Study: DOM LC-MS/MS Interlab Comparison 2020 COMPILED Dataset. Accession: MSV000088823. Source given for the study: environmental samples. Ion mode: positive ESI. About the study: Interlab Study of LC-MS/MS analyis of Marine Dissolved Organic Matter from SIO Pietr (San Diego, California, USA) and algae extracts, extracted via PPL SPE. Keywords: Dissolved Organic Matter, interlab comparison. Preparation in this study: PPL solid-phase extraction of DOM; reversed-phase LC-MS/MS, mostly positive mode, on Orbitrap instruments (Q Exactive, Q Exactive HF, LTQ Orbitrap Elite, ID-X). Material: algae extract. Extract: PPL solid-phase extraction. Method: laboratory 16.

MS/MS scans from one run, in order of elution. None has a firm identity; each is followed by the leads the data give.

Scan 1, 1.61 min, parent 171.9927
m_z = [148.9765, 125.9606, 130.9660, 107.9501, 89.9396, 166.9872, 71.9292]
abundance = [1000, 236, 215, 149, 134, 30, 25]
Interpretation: Likely inorganic or metal-containing ion.

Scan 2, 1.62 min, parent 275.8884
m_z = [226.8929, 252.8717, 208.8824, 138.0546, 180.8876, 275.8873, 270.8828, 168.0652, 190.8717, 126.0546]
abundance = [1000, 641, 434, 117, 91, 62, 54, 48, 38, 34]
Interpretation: Likely inorganic or metal-containing ion. This scan alone may not settle the call.

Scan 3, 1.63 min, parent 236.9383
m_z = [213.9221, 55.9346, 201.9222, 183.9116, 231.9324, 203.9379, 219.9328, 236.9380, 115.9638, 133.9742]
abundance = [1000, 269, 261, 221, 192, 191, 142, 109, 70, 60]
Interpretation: Likely inorganic or metal-containing ion.

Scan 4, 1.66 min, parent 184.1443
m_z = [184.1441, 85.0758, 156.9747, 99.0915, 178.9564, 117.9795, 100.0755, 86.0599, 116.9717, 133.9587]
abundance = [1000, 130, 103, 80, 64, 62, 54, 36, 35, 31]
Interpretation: Tentative composition C9H18N3O+. This spectrum alone may not be enough to confirm it.

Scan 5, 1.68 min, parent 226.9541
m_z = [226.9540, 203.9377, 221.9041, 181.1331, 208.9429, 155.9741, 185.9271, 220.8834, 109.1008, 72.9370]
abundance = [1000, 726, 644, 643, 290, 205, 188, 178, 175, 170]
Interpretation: Mass differences fit H2O to 208.9429.

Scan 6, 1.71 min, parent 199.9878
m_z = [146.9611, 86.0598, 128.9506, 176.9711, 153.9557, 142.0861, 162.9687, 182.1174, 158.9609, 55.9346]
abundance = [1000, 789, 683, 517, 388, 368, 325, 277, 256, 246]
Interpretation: Likely inorganic or metal-containing ion.

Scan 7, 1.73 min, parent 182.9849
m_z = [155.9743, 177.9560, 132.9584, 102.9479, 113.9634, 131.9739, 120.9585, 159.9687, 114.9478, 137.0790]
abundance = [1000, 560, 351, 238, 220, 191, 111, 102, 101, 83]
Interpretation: Likely inorganic or metal-containing ion.

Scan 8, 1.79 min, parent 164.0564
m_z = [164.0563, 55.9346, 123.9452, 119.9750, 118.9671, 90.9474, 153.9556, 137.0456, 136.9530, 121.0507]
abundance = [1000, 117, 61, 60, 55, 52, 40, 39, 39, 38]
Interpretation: Tentative composition C6H6N5O+.

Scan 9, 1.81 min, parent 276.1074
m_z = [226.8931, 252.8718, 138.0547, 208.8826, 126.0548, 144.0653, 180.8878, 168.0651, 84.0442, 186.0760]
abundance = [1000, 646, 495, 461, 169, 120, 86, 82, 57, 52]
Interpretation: The ion is C11H18NO7+. This scan alone may not settle the call. Much of the strong signal is not assigned to this ion.

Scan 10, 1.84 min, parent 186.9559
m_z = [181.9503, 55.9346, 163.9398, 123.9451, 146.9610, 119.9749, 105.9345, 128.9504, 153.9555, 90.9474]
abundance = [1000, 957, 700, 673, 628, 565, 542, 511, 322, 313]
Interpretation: Likely inorganic or metal-containing ion.

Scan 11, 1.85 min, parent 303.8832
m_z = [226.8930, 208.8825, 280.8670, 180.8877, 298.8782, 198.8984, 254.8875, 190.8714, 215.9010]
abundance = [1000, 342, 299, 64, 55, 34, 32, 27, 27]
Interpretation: Likely inorganic or metal-containing ion.

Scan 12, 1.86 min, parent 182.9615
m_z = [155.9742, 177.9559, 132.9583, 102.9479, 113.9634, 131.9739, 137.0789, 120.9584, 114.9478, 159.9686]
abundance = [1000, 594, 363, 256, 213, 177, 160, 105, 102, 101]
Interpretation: Likely inorganic or metal-containing ion.

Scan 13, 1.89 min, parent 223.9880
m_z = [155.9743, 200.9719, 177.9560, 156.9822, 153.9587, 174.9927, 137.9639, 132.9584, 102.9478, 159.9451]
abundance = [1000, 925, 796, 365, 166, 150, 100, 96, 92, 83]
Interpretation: Likely inorganic or metal-containing ion.

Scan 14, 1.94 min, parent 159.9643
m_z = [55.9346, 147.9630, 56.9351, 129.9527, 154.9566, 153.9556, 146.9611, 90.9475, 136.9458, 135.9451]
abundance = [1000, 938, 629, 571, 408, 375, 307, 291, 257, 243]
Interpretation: Likely inorganic or metal-containing ion.

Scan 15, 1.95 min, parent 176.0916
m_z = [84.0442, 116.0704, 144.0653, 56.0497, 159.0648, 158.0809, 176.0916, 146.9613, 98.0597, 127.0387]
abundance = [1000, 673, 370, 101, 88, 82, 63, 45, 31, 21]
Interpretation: [M+H]+ of C7H13NO4; best candidate, uncertain: dimethyl 2-aminopentanedioate, COC(=O)CCC(N)C(=O)OC. Likely class: Carboxylic acids and derivatives.
Chance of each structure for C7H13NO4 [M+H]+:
  70% dimethyl 2-aminopentanedioate, COC(=O)CCC(N)C(=O)OC
  30% other
Peak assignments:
  56.0497 C3H6N+
  84.0442 C4H6NO+ loss of C3H8O3
  116.0704 C5H10NO2+ loss of C2H4O2
  144.0653 C6H10NO3+ loss of CH4O
  158.0809 C7H12NO3+ loss of H2O
  159.0648 C7H11O4+ loss of NH3
  176.0916 precursor

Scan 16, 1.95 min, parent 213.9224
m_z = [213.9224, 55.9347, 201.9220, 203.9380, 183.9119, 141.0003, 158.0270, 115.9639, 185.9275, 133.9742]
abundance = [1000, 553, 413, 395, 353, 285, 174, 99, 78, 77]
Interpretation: Likely inorganic or metal-containing ion.

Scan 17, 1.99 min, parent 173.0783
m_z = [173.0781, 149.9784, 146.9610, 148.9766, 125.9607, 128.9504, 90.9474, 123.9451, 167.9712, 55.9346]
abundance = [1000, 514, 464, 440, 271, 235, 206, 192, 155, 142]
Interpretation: The ion is C6H14NaO4+. Another ion of the same compound would help confirm this. Much of the strong signal is not assigned to this ion.

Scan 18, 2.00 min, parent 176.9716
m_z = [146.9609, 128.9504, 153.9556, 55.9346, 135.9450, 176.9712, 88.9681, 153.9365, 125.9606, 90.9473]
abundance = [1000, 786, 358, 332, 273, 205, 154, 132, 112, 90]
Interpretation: Likely inorganic or metal-containing ion.

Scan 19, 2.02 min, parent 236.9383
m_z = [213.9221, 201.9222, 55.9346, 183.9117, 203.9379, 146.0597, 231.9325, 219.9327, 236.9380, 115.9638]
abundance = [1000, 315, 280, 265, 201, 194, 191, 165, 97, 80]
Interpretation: Likely inorganic or metal-containing ion.

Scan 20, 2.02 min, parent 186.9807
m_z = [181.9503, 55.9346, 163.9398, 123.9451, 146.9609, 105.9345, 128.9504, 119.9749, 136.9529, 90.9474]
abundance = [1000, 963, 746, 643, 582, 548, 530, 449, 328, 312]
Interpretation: Likely inorganic or metal-containing ion.

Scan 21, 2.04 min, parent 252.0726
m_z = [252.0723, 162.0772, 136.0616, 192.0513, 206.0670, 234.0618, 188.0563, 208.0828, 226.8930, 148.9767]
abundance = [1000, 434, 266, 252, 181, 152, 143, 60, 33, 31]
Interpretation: [M+H]+ of C9H9N5O4; best candidate, uncertain: 2-(9H-purin-6-ylamino)butanedioic acid, O=C(O)CC(Nc1ncnc2[nH]cnc12)C(=O)O. Likely class: Carboxylic acids and derivatives.
Chance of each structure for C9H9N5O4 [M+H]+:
  69% 2-(9H-purin-6-ylamino)butanedioic acid, O=C(O)CC(Nc1ncnc2[nH]cnc12)C(=O)O
  31% other
Peak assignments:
  136.0616 C5H6N5+
  162.0772 C7H8N5+ loss of C2H2O4
  188.0563 C8H6N5O+ loss of CH2O2 + H2O
  192.0513 C7H6N5O2+ loss of C2H4O2
  206.0670 C8H8N5O2+ loss of CH2O2
  208.0828 C8H10N5O2+ loss of CO2
  234.0618 C9H8N5O3+ loss of H2O
  252.0723 precursor

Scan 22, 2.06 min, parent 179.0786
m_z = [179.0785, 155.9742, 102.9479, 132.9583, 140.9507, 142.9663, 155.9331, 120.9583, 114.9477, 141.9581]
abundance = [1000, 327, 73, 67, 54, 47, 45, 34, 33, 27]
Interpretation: The ion is C7H12N2NaO2+. Another ion of the same compound would help confirm this.

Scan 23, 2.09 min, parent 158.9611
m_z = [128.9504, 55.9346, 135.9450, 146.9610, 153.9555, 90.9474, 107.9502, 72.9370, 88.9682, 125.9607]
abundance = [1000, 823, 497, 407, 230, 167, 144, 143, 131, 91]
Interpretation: Likely inorganic or metal-containing ion.

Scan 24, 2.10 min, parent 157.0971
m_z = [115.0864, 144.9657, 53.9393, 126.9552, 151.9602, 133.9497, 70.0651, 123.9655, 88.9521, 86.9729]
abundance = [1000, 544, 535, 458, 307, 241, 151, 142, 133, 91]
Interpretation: Ion C7H13N2O2+, likely [M+H]+ of C7H12N2O2; structure open. Much of the strong signal is not assigned to this ion.

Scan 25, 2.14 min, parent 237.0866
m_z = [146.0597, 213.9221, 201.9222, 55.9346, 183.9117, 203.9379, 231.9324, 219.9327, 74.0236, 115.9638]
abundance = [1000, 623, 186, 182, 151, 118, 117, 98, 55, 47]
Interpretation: Tentative composition C11H13N2O4+. Much of the strong signal is not assigned to this ion.

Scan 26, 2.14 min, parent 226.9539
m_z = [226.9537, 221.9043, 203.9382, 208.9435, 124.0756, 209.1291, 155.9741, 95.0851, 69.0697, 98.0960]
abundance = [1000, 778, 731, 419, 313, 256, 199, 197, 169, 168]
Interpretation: Reads as iron adduct ion (FeC3H9NO5S+).

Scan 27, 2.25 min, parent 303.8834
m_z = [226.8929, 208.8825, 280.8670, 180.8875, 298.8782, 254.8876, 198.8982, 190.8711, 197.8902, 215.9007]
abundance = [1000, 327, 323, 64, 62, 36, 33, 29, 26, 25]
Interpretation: Likely inorganic or metal-containing ion.

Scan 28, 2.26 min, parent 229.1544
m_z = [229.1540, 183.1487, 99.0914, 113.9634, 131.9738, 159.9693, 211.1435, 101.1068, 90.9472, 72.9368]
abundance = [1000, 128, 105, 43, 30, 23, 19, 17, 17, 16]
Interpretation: Ion C11H21N2O3+, likely [M+H]+ of C11H20N2O3; structure open.
Peak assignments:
  99.0914 C5H11N2+
  101.1068 C5H13N2+
  183.1487 C10H19N2O+ loss of CH2O2
  211.1435 C11H19N2O2+ loss of H2O
  229.1540 precursor

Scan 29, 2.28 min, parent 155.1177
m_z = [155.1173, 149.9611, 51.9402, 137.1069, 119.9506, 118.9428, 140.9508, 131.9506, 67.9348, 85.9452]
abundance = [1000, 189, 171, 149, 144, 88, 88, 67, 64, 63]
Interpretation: Ion C8H15N2O+, likely [M+H]+ of C8H14N2O; structure open.

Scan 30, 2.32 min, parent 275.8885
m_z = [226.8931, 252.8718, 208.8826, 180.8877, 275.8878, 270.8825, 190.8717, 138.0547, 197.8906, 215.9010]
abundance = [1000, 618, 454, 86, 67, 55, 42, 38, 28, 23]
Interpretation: Likely inorganic or metal-containing ion.
